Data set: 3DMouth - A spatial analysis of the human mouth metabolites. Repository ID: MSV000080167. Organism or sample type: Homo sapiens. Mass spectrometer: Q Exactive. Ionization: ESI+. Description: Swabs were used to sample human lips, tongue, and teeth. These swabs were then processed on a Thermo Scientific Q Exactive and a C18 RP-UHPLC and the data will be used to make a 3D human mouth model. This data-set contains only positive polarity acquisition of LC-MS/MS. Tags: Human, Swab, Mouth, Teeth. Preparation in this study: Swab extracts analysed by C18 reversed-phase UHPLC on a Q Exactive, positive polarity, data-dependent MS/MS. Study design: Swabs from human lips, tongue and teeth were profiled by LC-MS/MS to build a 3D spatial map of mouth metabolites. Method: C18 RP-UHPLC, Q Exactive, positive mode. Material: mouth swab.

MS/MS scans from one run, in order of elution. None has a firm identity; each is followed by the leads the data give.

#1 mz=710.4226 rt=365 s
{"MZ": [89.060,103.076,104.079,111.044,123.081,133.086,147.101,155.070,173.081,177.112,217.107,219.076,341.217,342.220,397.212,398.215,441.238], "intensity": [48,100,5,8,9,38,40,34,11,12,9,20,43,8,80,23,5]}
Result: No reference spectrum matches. Tentative formulas, best first: C34H65NO12P+ (score 0.23, explains 95%); C41H60NO9+ (score 0.08, explains 93%). Fragments with one fitting formula: 89.060 C4H9O2+. Often a marker: 89.060 (polyethylene glycol unit); isomers are possible.

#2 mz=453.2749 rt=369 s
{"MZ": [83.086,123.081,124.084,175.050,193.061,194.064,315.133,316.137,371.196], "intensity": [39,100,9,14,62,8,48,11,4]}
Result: Best ion formula, uncertain: C27H37N2O4+.

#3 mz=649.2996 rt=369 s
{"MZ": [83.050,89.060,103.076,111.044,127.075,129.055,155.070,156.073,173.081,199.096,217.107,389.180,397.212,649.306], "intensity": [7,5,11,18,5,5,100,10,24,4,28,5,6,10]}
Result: Best ion formula, uncertain: C30H49O15+. Another ion of the same compound would help confirm this.
